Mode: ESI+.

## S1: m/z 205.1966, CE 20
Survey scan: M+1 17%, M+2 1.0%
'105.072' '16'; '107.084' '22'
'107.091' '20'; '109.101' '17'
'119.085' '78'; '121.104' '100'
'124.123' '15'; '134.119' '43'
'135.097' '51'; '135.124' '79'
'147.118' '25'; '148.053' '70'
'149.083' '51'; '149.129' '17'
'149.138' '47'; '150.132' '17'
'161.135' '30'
Ion formula C15H25+; adduct and structure open. A better scan would help confirm this. Some main peaks are unassigned, so the spectrum may be mixed. Observed at 2.1 min.

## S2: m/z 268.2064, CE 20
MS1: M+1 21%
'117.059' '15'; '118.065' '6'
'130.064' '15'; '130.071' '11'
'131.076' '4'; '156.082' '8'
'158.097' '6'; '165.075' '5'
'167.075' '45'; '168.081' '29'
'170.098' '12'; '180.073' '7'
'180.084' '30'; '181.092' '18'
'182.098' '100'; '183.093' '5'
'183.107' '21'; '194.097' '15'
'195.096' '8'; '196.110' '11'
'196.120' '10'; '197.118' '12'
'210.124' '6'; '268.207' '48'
Best ion formula, uncertain: C19H26N+. A better scan would help confirm this. Observed at 2.1 min.

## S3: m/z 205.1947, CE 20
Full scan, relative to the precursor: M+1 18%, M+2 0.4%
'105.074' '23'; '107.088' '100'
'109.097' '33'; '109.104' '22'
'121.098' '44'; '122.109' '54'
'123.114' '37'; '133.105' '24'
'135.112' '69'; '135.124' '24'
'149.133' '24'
Ion formula C15H25+; adduct and structure open. A better scan would help confirm this. Some main peaks are unassigned, so the spectrum may be mixed. Observed at 2.1 min.

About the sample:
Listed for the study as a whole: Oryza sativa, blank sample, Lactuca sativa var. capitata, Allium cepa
Instrument: Waters Xevo G2 Q-Tof
Sample metadata: tissue: flower bud, flower; organism: Glehnia littoralis
Dataset: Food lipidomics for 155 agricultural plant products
